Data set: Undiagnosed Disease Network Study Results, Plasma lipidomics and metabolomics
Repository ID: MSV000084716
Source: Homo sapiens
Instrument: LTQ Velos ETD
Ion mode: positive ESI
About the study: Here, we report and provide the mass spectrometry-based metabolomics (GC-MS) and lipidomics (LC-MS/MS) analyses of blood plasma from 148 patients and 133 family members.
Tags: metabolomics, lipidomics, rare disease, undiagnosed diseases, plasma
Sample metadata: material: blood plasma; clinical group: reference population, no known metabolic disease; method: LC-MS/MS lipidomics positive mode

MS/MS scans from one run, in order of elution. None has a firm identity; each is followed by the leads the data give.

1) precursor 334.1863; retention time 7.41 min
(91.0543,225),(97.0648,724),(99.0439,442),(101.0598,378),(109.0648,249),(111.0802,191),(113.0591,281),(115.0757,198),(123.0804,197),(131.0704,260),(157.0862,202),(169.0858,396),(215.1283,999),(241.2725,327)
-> Ion C15H28NO7+, likely [M+NH4]+ of C15H24O7; structure open. A better scan would help confirm this.
Assigned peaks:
  m/z 91.0543 C7H7+
  m/z 97.0648 C6H9O+
  m/z 99.0439 C5H7O2+
  m/z 101.0598 C5H9O2+
  m/z 109.0648 C7H9O+
  m/z 111.0802 C7H11O+
  m/z 113.0591 C6H9O2+
  m/z 115.0757 C6H11O2+
  m/z 123.0804 C8H11O+
  m/z 131.0704 C6H11O3+
  m/z 157.0862 C8H13O3+
  m/z 169.0858 C9H13O3+
  m/z 215.1283 C11H19O4+

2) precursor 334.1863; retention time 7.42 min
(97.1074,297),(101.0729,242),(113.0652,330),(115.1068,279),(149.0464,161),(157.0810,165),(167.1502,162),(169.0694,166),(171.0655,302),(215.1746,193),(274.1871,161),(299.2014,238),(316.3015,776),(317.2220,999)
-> Composition C15H28NO7+; not identified further. A better scan would help confirm this.

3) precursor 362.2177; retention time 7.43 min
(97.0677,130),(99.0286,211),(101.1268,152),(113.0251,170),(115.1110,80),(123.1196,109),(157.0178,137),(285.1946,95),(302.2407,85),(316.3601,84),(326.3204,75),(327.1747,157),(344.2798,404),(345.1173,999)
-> Composition C17H32NO7+; not identified further. A better scan would help confirm this.

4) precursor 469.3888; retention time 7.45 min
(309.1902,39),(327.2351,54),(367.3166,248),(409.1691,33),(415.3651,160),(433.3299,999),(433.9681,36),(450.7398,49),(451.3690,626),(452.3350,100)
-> Tentative composition C28H53O5+. A better scan would help confirm this. Some main peaks are unassigned, so the spectrum may be mixed.

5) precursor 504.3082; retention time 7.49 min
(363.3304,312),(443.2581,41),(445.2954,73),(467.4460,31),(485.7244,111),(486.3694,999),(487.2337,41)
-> Composition C25H47NO7P+; not identified further. A better scan would help confirm this. Some main peaks are unassigned, so the spectrum may be mixed.

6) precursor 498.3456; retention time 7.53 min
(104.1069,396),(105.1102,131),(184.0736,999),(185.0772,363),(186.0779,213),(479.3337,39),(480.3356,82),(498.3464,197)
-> Tentative composition C24H51NO7P+. Likely class: Glycerophospholipids. What was isolated is the M+2 isotope of that ion.

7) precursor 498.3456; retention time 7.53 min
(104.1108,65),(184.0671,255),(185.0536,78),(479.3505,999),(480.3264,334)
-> Tentative composition C24H51NO7P+. What was isolated is the M+2 isotope of that ion.

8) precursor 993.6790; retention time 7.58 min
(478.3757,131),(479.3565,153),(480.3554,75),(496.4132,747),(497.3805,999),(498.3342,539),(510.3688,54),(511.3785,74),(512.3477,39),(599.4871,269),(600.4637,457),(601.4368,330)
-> Tentative composition C48H101N2O14P2+. What was isolated is the M+2 isotope of that ion.

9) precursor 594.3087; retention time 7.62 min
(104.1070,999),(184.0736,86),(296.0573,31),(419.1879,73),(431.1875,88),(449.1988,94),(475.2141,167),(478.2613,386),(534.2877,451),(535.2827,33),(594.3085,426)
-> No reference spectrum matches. No formula scored well. Mass differences fit C2H4O2 to 534.2877. Low-mass fragments fit 104.1070 C5H14NO+.

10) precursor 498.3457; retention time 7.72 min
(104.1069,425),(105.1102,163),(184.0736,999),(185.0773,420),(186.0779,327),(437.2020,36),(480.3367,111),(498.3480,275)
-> Tentative composition C24H51NO7P+. What was isolated is the M+2 isotope of that ion.

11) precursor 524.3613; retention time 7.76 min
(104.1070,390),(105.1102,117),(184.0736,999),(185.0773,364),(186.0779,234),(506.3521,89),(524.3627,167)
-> Composition C26H53NO7P+; not identified further. Likely class: Glycerophospholipids. What was isolated is the M+2 isotope of that ion.

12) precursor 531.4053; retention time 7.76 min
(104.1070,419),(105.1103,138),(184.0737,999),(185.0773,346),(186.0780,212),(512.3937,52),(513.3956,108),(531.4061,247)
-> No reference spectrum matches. No formula scored well. Mass differences fit H2O to 513.3956. Low-mass fragments fit 104.1070 C5H14NO+.

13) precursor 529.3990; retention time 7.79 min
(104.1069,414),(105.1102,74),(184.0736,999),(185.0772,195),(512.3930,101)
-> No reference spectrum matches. Candidate ion formulas, none certain: C25H58N2O7P+ (77% of fragment height). Low-mass fragments fit 104.1069 C5H14NO+.

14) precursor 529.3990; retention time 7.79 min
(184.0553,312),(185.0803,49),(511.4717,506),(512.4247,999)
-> Tentative composition C32H53N2O4+. A better scan would help confirm this. Some main peaks are unassigned, so the spectrum may be mixed.

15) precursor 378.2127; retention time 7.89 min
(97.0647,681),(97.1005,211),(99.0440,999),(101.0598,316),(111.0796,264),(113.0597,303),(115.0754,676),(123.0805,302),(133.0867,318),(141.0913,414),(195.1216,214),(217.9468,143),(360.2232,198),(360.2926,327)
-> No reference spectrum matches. Candidate ion formulas, none certain: C17H32NO8+ (66% of fragment height). If right, neutral C17H28O8, [M+NH4]+. If C17H32NO8+: fragments: 141.0913 C8H13O2+, 133.0867 C6H13O3+, 123.0805 C8H11O+, 115.0754 C6H11O2+, 113.0597 C6H9O2+, 111.0796 C7H11O+, 101.0598 C5H9O2+, 99.0440 C5H7O2+, 97.1005 C7H13+, 97.0647 C6H9O+.

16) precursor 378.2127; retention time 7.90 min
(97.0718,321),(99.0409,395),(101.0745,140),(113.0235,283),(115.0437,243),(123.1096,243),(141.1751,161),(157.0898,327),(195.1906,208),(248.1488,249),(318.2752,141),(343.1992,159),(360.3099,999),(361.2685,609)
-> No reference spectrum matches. No formula scored well. Low-mass fragments fit 113.0235 C5H5O3+.

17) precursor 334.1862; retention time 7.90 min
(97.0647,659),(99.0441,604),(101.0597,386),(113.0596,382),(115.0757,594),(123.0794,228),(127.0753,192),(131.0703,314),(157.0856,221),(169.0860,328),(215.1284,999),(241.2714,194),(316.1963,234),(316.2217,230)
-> Ion C15H28NO7+, likely [M+NH4]+ of C15H24O7; structure open. A better scan would help confirm this.
Assigned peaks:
  m/z 97.0647 C6H9O+
  m/z 99.0441 C5H7O2+
  m/z 101.0597 C5H9O2+
  m/z 113.0596 C6H9O2+
  m/z 115.0757 C6H11O2+
  m/z 127.0753 C7H11O2+
  m/z 131.0703 C6H11O3+
  m/z 157.0856 C8H13O3+
  m/z 169.0860 C9H13O3+
  m/z 215.1284 C11H19O4+

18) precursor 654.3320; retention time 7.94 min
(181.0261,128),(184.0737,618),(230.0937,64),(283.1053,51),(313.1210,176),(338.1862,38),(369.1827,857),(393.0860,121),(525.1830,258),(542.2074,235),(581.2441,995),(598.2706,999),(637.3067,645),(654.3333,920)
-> Tentative composition C33H54NO8P2+. A better scan would help confirm this.
Assigned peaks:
  m/z 181.0261 C5H10O5P+
  m/z 184.0737 C5H15NO4P+
  m/z 230.0937 C10H17NO3P+
  m/z 313.1210 C15H22O5P+
  m/z 369.1827 C19H30O5P+
  m/z 393.0860 C15H23O8P2+
  m/z 525.1830 C25H35O8P2+
  m/z 542.2074 C25H38NO8P2+
  m/z 581.2441 C29H43O8P2+ loss of C4H11N
  m/z 598.2706 C29H46NO8P2+ loss of C4H8
  m/z 637.3067 C33H51O8P2+ loss of NH3
  m/z 654.3333 C33H54NO8P2+ (precursor)

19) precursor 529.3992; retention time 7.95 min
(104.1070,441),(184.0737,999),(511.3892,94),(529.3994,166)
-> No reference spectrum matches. Candidate ion formulas, none certain: C25H58N2O7P+ (100% of fragment height). Low-mass fragments fit 104.1070 C5H14NO+.

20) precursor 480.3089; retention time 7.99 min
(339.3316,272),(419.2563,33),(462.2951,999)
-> Tentative composition C23H47NO7P+. A better scan would help confirm this.

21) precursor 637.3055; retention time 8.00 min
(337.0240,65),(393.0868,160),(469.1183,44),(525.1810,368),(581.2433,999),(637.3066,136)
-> Tentative composition C33H51O8P2+. Another ion of the same compound would help confirm this.
Assigned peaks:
  m/z 337.0240 C11H15O8P2+
  m/z 393.0868 C15H23O8P2+
  m/z 469.1183 C21H27O8P2+
  m/z 525.1810 C25H35O8P2+
  m/z 581.2433 C29H43O8P2+ loss of C4H8
  m/z 637.3066 C33H51O8P2+ (precursor)

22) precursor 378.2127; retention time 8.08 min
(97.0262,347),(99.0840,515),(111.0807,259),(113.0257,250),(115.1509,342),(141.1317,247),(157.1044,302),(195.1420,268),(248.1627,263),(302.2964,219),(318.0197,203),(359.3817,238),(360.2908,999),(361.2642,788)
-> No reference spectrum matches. No formula scored well. Low-mass fragments fit 111.0807 C7H11O+.

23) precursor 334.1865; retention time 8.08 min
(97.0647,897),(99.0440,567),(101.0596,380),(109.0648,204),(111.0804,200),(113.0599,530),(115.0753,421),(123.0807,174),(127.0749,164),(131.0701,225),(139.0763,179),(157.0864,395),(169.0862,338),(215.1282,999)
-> Ion C15H28NO7+, likely [M+NH4]+ of C15H24O7; structure open. A better scan would help confirm this.
Assigned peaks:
  m/z 97.0647 C6H9O+
  m/z 99.0440 C5H7O2+
  m/z 101.0596 C5H9O2+
  m/z 109.0648 C7H9O+
  m/z 111.0804 C7H11O+
  m/z 113.0599 C6H9O2+
  m/z 115.0753 C6H11O2+
  m/z 123.0807 C8H11O+
  m/z 127.0749 C7H11O2+
  m/z 131.0701 C6H11O3+
  m/z 139.0763 C8H11O2+
  m/z 157.0864 C8H13O3+
  m/z 169.0862 C9H13O3+
  m/z 215.1282 C11H19O4+

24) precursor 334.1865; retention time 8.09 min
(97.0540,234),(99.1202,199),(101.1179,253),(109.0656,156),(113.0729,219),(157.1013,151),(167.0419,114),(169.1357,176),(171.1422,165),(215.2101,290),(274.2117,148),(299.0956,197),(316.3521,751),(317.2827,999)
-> Tentative composition C15H28NO7+. A better scan would help confirm this.

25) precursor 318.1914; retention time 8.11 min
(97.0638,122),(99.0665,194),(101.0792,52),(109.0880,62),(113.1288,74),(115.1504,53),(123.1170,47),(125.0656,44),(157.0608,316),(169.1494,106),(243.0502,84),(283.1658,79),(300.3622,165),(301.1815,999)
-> Composition C15H28NO6+; not identified further. A better scan would help confirm this. Some main peaks are unassigned, so the spectrum may be mixed.

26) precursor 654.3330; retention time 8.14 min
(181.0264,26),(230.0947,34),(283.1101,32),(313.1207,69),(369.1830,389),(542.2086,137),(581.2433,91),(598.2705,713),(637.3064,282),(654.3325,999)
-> Tentative composition C33H54NO8P2+. A better scan would help confirm this.
Assigned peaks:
  m/z 230.0947 C10H17NO3P+
  m/z 283.1101 C14H20O4P+
  m/z 313.1207 C15H22O5P+
  m/z 369.1830 C19H30O5P+
  m/z 542.2086 C25H38NO8P2+
  m/z 581.2433 C29H43O8P2+ loss of C4H11N
  m/z 598.2705 C29H46NO8P2+ loss of C4H8
  m/z 637.3064 C33H51O8P2+ loss of NH3
  m/z 654.3325 C33H54NO8P2+ (precursor)

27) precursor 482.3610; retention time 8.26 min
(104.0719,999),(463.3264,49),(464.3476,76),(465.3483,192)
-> Composition C24H53NO6P+; not identified further. A better scan would help confirm this.

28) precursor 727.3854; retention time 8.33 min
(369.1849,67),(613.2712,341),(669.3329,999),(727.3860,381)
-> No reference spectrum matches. Candidate ion formulas, none certain: C32H59N2O16+ (74% of fragment height).

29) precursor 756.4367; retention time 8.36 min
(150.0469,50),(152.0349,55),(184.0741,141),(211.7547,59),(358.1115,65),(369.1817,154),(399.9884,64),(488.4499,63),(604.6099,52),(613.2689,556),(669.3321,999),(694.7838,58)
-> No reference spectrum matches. Candidate ion formulas, none certain: C39H68NO9P2+ (84% of fragment height).
